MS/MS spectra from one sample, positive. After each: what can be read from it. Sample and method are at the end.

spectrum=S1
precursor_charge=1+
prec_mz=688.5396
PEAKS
1. (57.070,32%) [C4H9+]
2. (67.055,24%) [C5H7+]
3. (69.070,15%) [C5H9+]
4. (71.086,30%) [C5H11+]
5. (81.070,48%) [C6H9+]
6. (83.086,28%) [C6H11+]
7. (93.070,19%) [C7H9+]
8. (95.086,46%) [C7H11+]
9. (97.101,71%) [C7H13+]
10. (107.086,28%) [C8H11+]
11. (109.101,37%) [C8H13+]
12. (125.096,98%)
13. (143.107,21%) [C8H15O2+]
14. (153.092,23%) [C9H13O2+]
15. (189.112,100%) [C9H17O4+]
16. (227.128,32%) [C12H19O4+]
17. (341.304,63%) [C21H41O3+]
18. (355.262,19%) [C24H35O2+]
19. (369.228,57%) [C20H33O6+]
20. (387.238,19%) [C20H35O7+]
21. (431.277,21%)
22. (653.497,20%) [C38H69O8+ (H2O + NH3 lost)]
Assignment: Ion formula probably C38H74NO9+. RT 375 s.

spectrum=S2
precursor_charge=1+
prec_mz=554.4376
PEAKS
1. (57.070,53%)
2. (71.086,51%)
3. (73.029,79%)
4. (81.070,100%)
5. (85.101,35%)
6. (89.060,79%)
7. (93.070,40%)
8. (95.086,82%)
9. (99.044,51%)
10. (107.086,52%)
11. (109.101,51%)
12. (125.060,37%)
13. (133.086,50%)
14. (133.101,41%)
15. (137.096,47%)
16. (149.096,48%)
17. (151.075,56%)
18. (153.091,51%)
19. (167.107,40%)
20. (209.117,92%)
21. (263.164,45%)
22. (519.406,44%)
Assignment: Low-mass fragments fit 109.101 C8H13+, 107.086 C8H11+, 95.086 C7H11+, 93.070 C7H9+, 89.060 C4H9O2+, 85.101 C6H13+, 81.070 C6H9+, 73.029 C3H5O2+, 71.086 C5H11+, 57.070 C4H9+. Commonly read as 89.060 (polyethylene glycol unit), though other structures fit. RT 370 s.

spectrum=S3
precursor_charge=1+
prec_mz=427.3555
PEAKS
1. (57.070,17%) [C4H9+]
2. (69.070,34%) [C5H9+]
3. (71.086,18%) [C5H11+]
4. (81.070,48%) [C6H9+]
5. (83.086,21%) [C6H11+]
6. (93.070,17%) [C7H9+]
7. (95.086,47%) [C7H11+]
8. (97.065,26%) [C6H9O+]
9. (97.101,21%) [C7H13+]
10. (107.086,24%) [C8H11+]
11. (109.101,36%) [C8H13+]
12. (121.101,16%)
13. (123.117,19%) [C9H15+]
14. (133.101,16%)
15. (135.117,18%)
16. (145.101,20%)
17. (147.117,18%)
18. (159.117,19%) [C12H15+]
19. (173.096,37%) [C12H13O+]
20. (381.352,18%) [C28H45+ (CH2O2 lost)]
21. (409.347,37%) [C29H45O+ (H2O lost)]
22. (427.357,100%) [C29H47O2+ (precursor)]
Assignment: Composition C29H47O2+; not identified further. A better scan would help confirm this. RT 365 s.

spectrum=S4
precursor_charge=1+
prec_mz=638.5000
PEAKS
1. (57.070,40%) [C4H9+]
2. (67.055,46%) [C5H7+]
3. (71.086,36%) [C5H11+]
4. (81.070,94%) [C6H9+]
5. (89.060,59%)
6. (93.070,55%) [C7H9+]
7. (95.086,100%) [C7H11+]
8. (99.044,41%) [C5H7O2+]
9. (107.086,53%) [C8H11+]
10. (109.101,58%) [C8H13+]
11. (119.086,40%) [C9H11+]
12. (121.101,36%)
13. (125.096,37%)
14. (133.086,35%)
15. (133.101,36%)
16. (137.096,35%) [C9H13O+]
17. (147.117,39%)
18. (149.096,32%) [C10H13O+]
19. (151.112,37%) [C10H15O+]
20. (153.091,42%) [C9H13O2+]
21. (183.102,35%) [C10H15O3+]
22. (313.273,43%) [C19H37O3+]
Assignment: Ion formula probably C37H68NO7+. Another ion of the same compound would help confirm this. RT 370 s.

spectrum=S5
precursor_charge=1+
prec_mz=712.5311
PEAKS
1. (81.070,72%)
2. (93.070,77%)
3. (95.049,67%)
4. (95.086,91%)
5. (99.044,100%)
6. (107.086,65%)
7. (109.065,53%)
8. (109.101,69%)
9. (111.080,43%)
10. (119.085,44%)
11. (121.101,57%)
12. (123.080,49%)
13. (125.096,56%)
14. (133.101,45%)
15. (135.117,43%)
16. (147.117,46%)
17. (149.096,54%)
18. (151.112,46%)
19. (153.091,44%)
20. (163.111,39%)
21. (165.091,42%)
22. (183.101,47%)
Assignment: Low-mass fragments fit 119.085 C9H11+, 109.101 C8H13+, 107.086 C8H11+, 95.086 C7H11+, 93.070 C7H9+, 81.070 C6H9+. Ranked ion formulas (unconfirmed): C47H70NO4+ (score 0.13, explains 100%); C40H74NO9+ (score 0.10, explains 100%); C40H75NO7P+ (score 0.09, explains 100%). RT 369 s.

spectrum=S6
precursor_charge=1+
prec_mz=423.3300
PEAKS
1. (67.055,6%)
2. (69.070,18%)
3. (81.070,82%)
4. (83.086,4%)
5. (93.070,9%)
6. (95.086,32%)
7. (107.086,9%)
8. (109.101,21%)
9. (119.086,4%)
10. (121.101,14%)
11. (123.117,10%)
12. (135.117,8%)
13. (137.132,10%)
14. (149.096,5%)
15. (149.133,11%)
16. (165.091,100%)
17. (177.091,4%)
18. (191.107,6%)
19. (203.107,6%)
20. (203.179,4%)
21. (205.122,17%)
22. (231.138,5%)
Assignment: Ranked ion formulas (unconfirmed): C22H47O7+ (score 0.60, explains 100%). The first would be C22H46O7 as [M+H]+. If C22H47O7+: fragment formulas: 205.122 C13H17O2+, 191.107 C12H15O2+, 177.091 C11H13O2+, 165.091 C10H13O2+, 149.133 C11H17+, 149.096 C10H13O+, 137.132 C10H17+, 123.117 C9H15+, 109.101 C8H13+, 107.086 C8H11+, 95.086 C7H11+, 93.070 C7H9+, 83.086 C6H11+, 81.070 C6H9+, 69.070 C5H9+, 67.055 C5H7+. RT 371 s.

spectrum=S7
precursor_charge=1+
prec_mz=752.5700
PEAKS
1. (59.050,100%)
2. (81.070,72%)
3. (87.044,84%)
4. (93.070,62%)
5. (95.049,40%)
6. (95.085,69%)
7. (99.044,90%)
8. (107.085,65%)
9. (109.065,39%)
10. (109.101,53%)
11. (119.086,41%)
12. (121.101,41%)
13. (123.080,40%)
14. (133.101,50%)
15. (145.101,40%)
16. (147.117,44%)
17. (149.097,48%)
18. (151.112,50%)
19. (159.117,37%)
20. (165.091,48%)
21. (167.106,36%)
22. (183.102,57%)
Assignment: Low-mass fragments fit 159.117 C12H15+, 149.097 C10H13O+, 119.086 C9H11+, 109.101 C8H13+, 107.085 C8H11+, 95.085 C7H11+, 93.070 C7H9+, 87.044 C4H7O2+, 81.070 C6H9+, 59.050 C3H7O+. Ranked ion formulas (unconfirmed): C43H78NO9+ (score 0.21, explains 100%). RT 370 s.

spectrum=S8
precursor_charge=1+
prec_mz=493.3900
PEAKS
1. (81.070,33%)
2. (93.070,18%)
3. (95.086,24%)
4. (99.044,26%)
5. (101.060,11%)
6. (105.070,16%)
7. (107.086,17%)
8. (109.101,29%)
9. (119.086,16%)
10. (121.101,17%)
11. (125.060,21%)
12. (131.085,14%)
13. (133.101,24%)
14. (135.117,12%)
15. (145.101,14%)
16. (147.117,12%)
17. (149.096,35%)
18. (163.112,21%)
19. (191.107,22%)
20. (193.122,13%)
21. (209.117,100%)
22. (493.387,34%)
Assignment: Low-mass fragments fit 131.085 C10H11+, 119.086 C9H11+, 109.101 C8H13+, 107.086 C8H11+, 105.070 C8H9+, 95.086 C7H11+, 93.070 C7H9+, 81.070 C6H9+. Ranked ion formulas (unconfirmed): C30H53O5+ (score 0.47, explains 100%). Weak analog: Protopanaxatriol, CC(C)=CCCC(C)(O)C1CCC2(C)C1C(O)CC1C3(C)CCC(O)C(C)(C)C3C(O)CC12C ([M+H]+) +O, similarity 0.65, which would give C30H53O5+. RT 368 s.

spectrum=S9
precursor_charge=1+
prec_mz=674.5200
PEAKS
1. (57.070,42%) [C4H9+]
2. (67.055,42%) [C5H7+]
3. (69.070,35%) [C5H9+]
4. (71.086,46%) [C5H11+]
5. (81.070,75%) [C6H9+]
6. (83.086,52%) [C6H11+]
7. (95.085,86%) [C7H11+]
8. (97.101,55%) [C7H13+]
9. (100.076,54%)
10. (107.086,35%) [C8H11+]
11. (109.101,80%) [C8H13+]
12. (125.096,64%)
13. (142.123,41%)
14. (156.138,79%) [C9H18NO+]
15. (189.112,36%) [C9H17O4+]
16. (200.164,44%) [C11H22NO2+]
17. (227.128,75%) [C12H19O4+]
18. (261.146,61%)
19. (313.273,100%) [C19H37O3+]
20. (338.342,45%) [C22H44NO+]
21. (417.225,68%)
22. (467.373,40%) [C28H51O5+]
Assignment: Ion formula probably C37H72NO9+. A better scan would help confirm this. RT 370 s.

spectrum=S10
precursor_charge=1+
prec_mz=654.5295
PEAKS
1. (81.070,36%) [C6H9+]
2. (93.070,23%) [C7H9+]
3. (95.086,29%) [C7H11+]
4. (99.044,23%) [C5H7O2+]
5. (101.060,25%) [C5H9O2+]
6. (107.086,30%) [C8H11+]
7. (109.101,21%) [C8H13+]
8. (119.086,29%) [C9H11+]
9. (121.101,27%)
10. (133.101,25%)
11. (135.117,31%)
12. (145.101,21%)
13. (147.117,26%)
14. (151.112,21%) [C10H15O+]
15. (165.091,35%) [C10H13O2+]
16. (183.102,82%) [C10H15O3+]
17. (201.164,27%) [C15H21+]
18. (245.154,36%) [C16H21O2+]
19. (263.164,100%) [C16H23O3+]
20. (281.174,30%) [C16H25O4+]
21. (345.242,27%) [C22H33O3+]
22. (363.254,21%)
Assignment: Ion formula probably C38H72NO7+. Another ion of the same compound would help confirm this. RT 372 s.

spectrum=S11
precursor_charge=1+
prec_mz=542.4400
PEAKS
1. (81.070,83%) [C6H9+]
2. (95.086,20%) [C7H11+]
3. (99.044,15%) [C5H7O2+]
4. (101.060,17%) [C5H9O2+]
5. (107.086,15%) [C8H11+]
6. (109.065,29%) [C7H9O+]
7. (109.101,14%) [C8H13+]
8. (111.081,31%) [C7H11O+]
9. (119.086,12%) [C9H11+]
10. (121.101,11%)
11. (125.096,17%)
12. (127.075,39%) [C7H11O2+]
13. (129.055,11%) [C6H9O3+]
14. (149.096,21%) [C10H13O+]
15. (151.112,12%) [C10H15O+]
16. (163.112,15%) [C11H15O+]
17. (167.107,50%) [C10H15O2+]
18. (191.107,32%) [C12H15O2+]
19. (209.117,100%) [C12H17O3+]
20. (227.128,18%) [C12H19O4+]
21. (251.164,11%) [C15H23O3+]
22. (507.407,18%) [C31H55O5+ (H2O + NH3 lost)]
Assignment: Likely formula C31H56O6 ([M+NH4]+, ion C31H60NO6+). A better scan would help confirm this. RT 373 s.

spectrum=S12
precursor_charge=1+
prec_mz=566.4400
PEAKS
1. (81.070,32%) [C6H9+]
2. (93.070,33%) [C7H9+]
3. (95.086,28%) [C7H11+]
4. (99.044,35%) [C5H7O2+]
5. (101.060,20%) [C5H9O2+]
6. (105.070,22%) [C8H9+]
7. (107.086,42%) [C8H11+]
8. (109.065,21%) [C7H9O+]
9. (109.101,25%) [C8H13+]
10. (111.080,20%) [C7H11O+]
11. (119.086,29%) [C9H11+]
12. (121.101,35%)
13. (133.101,34%)
14. (137.096,23%) [C9H13O+]
15. (147.117,21%)
16. (149.096,58%) [C10H13O+]
17. (165.091,52%) [C10H13O2+]
18. (181.086,76%) [C10H13O3+]
19. (183.102,100%) [C10H15O3+]
20. (195.138,22%) [C12H19O2+]
21. (275.164,44%) [C17H23O3+]
22. (293.174,99%) [C17H25O4+]
Assignment: Ion formula probably C33H60NO6+. RT 368 s.

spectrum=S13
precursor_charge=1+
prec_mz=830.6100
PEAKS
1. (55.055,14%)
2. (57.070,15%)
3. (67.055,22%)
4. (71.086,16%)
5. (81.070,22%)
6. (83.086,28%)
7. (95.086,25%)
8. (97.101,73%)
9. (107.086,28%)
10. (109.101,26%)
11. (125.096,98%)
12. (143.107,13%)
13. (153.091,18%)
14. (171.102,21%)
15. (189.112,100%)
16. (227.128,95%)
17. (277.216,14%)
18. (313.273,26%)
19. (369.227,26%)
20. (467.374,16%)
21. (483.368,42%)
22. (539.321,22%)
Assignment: Low-mass fragments fit 109.101 C8H13+, 107.086 C8H11+, 97.101 C7H13+, 95.086 C7H11+, 83.086 C6H11+, 81.070 C6H9+, 71.086 C5H11+, 67.055 C5H7+, 57.070 C4H9+, 55.055 C4H7+. RT 368 s.

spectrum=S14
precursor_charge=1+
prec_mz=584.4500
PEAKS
1. (81.070,33%) [C6H9+]
2. (93.070,18%) [C7H9+]
3. (95.049,15%) [C6H7O+]
4. (95.086,24%) [C7H11+]
5. (99.044,23%) [C5H7O2+]
6. (107.086,23%) [C8H11+]
7. (109.101,18%) [C8H13+]
8. (111.080,24%) [C7H11O+]
9. (121.101,17%)
10. (125.096,21%)
11. (137.097,17%) [C9H13O+]
12. (139.075,22%) [C8H11O2+]
13. (149.096,89%) [C10H13O+]
14. (153.091,16%) [C9H13O2+]
15. (155.107,14%) [C9H15O2+]
16. (165.091,15%) [C10H13O2+]
17. (167.107,100%) [C10H15O2+]
18. (195.102,73%) [C11H15O3+]
19. (275.164,54%) [C17H23O3+]
20. (293.174,96%) [C17H25O4+]
21. (311.184,17%) [C17H27O5+]
22. (549.414,16%) [C33H57O6+ (H2O + NH3 lost)]
Assignment: Ion formula probably C33H62NO7+. RT 374 s.

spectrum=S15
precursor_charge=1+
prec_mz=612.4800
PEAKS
1. (81.070,74%) [C6H9+]
2. (93.070,51%) [C7H9+]
3. (95.049,31%) [C6H7O+]
4. (95.086,53%) [C7H11+]
5. (99.044,100%) [C5H7O2+]
6. (107.085,46%) [C8H11+]
7. (109.065,32%) [C7H9O+]
8. (109.101,45%) [C8H13+]
9. (111.080,46%) [C7H11O+]
10. (119.086,48%) [C9H11+]
11. (121.101,35%)
12. (133.101,34%)
13. (137.096,33%) [C9H13O+]
14. (147.117,33%)
15. (149.096,47%) [C10H13O+]
16. (151.112,67%) [C10H15O+]
17. (153.091,34%) [C9H13O2+]
18. (165.091,42%) [C10H13O2+]
19. (167.107,35%) [C10H15O2+]
20. (183.102,72%) [C10H15O3+]
21. (275.164,35%) [C17H23O3+]
22. (293.175,55%) [C17H25O4+]
Assignment: Ion formula probably C35H66NO7+. RT 372 s.

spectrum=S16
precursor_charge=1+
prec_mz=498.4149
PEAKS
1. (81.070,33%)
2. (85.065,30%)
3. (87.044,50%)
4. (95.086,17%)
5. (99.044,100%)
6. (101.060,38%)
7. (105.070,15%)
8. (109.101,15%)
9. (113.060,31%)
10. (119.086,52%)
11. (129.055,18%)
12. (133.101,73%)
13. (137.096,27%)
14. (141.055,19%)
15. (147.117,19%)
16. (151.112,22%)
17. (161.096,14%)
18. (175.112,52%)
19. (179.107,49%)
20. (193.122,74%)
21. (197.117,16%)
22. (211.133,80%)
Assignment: Ranked ion formulas (unconfirmed): C29H56NO5+ (score 0.76, explains 100%). If C29H56NO5+: fragment formulas: 211.133 C12H19O3+, 197.117 C11H17O3+, 193.122 C12H17O2+, 179.107 C11H15O2+, 175.112 C12H15O+, 161.096 C11H13O+, 151.112 C10H15O+, 141.055 C7H9O3+, 137.096 C9H13O+, 129.055 C6H9O3+, 119.086 C9H11+, 113.060 C6H9O2+, 109.101 C8H13+, 105.070 C8H9+, 101.060 C5H9O2+, 99.044 C5H7O2+, 95.086 C7H11+, 87.044 C4H7O2+, 85.065 C5H9O+, 81.070 C6H9+. RT 368 s.

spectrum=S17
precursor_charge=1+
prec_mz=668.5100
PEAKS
1. (81.070,87%) [C6H9+]
2. (93.070,55%) [C7H9+]
3. (95.086,72%) [C7H11+]
4. (99.044,100%) [C5H7O2+]
5. (107.085,60%) [C8H11+]
6. (109.065,65%) [C7H9O+]
7. (109.101,59%) [C8H13+]
8. (119.086,63%) [C9H11+]
9. (121.101,50%)
10. (125.096,51%)
11. (133.101,69%)
12. (135.117,44%)
13. (145.101,43%)
14. (149.096,66%) [C10H13O+]
15. (151.112,83%) [C10H15O+]
16. (153.091,49%) [C9H13O2+]
17. (165.091,41%) [C10H13O2+]
18. (167.107,58%) [C10H15O2+]
19. (183.102,81%) [C10H15O3+]
20. (195.102,42%) [C11H15O3+]
21. (359.222,63%) [C22H31O4+]
22. (377.233,96%)
Assignment: Ion formula probably C38H70NO8+. RT 372 s.

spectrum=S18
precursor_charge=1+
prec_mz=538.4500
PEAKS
1. (55.055,18%) [C4H7+]
2. (81.070,36%) [C6H9+]
3. (85.065,32%) [C5H9O+]
4. (93.070,21%) [C7H9+]
5. (95.086,21%) [C7H11+]
6. (99.044,100%) [C5H7O2+]
7. (101.060,40%) [C5H9O2+]
8. (105.070,30%) [C8H9+]
9. (113.060,34%) [C6H9O2+]
10. (119.086,21%) [C9H11+]
11. (127.075,39%) [C7H11O2+]
12. (133.101,62%)
13. (147.117,27%)
14. (151.112,43%) [C10H15O+]
15. (157.101,22%) [C12H13+]
16. (165.128,24%) [C11H17O+]
17. (175.112,56%) [C12H15O+]
18. (193.122,75%) [C12H17O2+]
19. (211.133,76%) [C12H19O3+]
20. (221.154,19%) [C14H21O2+]
21. (239.164,37%) [C14H23O3+]
22. (282.278,23%) [C18H36NO+]
Assignment: Ion formula probably C32H60NO5+. A better scan would help confirm this. RT 374 s.

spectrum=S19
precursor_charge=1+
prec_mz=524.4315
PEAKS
1. (55.055,14%) [C4H7+]
2. (74.097,13%)
3. (81.070,19%) [C6H9+]
4. (83.086,13%) [C6H11+]
5. (85.065,31%) [C5H9O+]
6. (95.086,13%) [C7H11+]
7. (99.044,100%) [C5H7O2+]
8. (101.060,38%) [C5H9O2+]
9. (105.070,14%) [C8H9+]
10. (111.081,13%) [C7H11O+]
11. (113.060,36%) [C6H9O2+]
12. (119.086,25%) [C9H11+]
13. (129.055,15%) [C6H9O3+]
14. (133.101,55%)
15. (137.096,14%) [C9H13O+]
16. (147.117,21%)
17. (151.112,17%) [C10H15O+]
18. (157.101,15%) [C12H13+]
19. (175.112,62%) [C12H15O+]
20. (179.107,20%) [C11H15O2+]
21. (193.122,77%) [C12H17O2+]
22. (211.133,77%) [C12H19O3+]
Assignment: Likely formula C31H54O5 ([M+NH4]+, ion C31H58NO5+). RT 370 s.

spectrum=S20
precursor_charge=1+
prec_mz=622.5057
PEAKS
1. (81.070,80%) [C6H9+]
2. (93.070,55%) [C7H9+]
3. (95.086,100%) [C7H11+]
4. (105.070,44%) [C8H9+]
5. (107.085,60%) [C8H11+]
6. (109.101,54%) [C8H13+]
7. (119.086,53%) [C9H11+]
8. (121.101,43%)
9. (133.101,61%)
10. (135.080,43%) [C9H11O+]
11. (137.096,71%) [C9H13O+]
12. (145.101,42%)
13. (147.117,41%)
14. (149.096,45%) [C10H13O+]
15. (151.112,47%) [C10H15O+]
16. (155.107,39%) [C9H15O2+]
17. (159.117,36%) [C12H15+]
18. (165.091,38%) [C10H13O2+]
19. (167.107,44%) [C10H15O2+]
20. (183.102,93%) [C10H15O3+]
21. (195.101,71%) [C11H15O3+]
22. (277.179,35%) [C17H25O3+]
Assignment: Ion formula probably C37H68NO6+. RT 373 s.

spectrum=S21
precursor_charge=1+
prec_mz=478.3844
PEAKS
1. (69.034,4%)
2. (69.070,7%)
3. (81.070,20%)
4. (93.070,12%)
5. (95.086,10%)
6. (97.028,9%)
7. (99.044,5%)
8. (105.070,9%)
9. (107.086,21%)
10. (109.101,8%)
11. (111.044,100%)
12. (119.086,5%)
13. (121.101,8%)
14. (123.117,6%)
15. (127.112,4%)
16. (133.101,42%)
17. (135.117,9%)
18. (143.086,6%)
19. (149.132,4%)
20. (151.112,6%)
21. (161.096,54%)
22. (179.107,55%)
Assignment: Low-mass fragments fit 143.086 C11H11+, 123.117 C9H15+, 109.101 C8H13+, 107.086 C8H11+, 105.070 C8H9+, 95.086 C7H11+, 93.070 C7H9+, 81.070 C6H9+, 69.070 C5H9+. RT 366 s.

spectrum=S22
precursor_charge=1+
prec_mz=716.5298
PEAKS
1. (55.055,9%) [C4H7+]
2. (57.070,9%) [C4H9+]
3. (67.055,12%) [C5H7+]
4. (71.086,8%) [C5H11+]
5. (81.070,14%) [C6H9+]
6. (83.086,16%) [C6H11+]
7. (93.070,8%) [C7H9+]
8. (95.086,14%) [C7H11+]
9. (97.101,43%) [C7H13+]
10. (107.086,15%) [C8H11+]
11. (109.101,9%) [C8H13+]
12. (125.096,67%)
13. (135.081,7%) [C9H11O+]
14. (153.091,10%) [C9H13O2+]
15. (171.102,13%) [C9H15O3+]
16. (189.112,53%) [C9H17O4+]
17. (227.128,100%) [C12H19O4+]
18. (245.138,8%) [C12H21O5+]
19. (397.222,37%)
20. (415.233,24%) [C21H35O8+]
21. (511.399,26%) [C30H55O6+]
22. (681.494,7%) [C39H69O9+ (H2O + NH3 lost)]
Assignment: Ion formula probably C39H74NO10+. RT 367 s.

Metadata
Species: Homo sapiens
Acquired on: Q Exactive
Run details: material: feces; method: C18 positive ESI, Q Exactive; clinical group: healthy; extract: ethanol-water (9:1)
Title: Amerindians UrbanizationGradient
MassIVE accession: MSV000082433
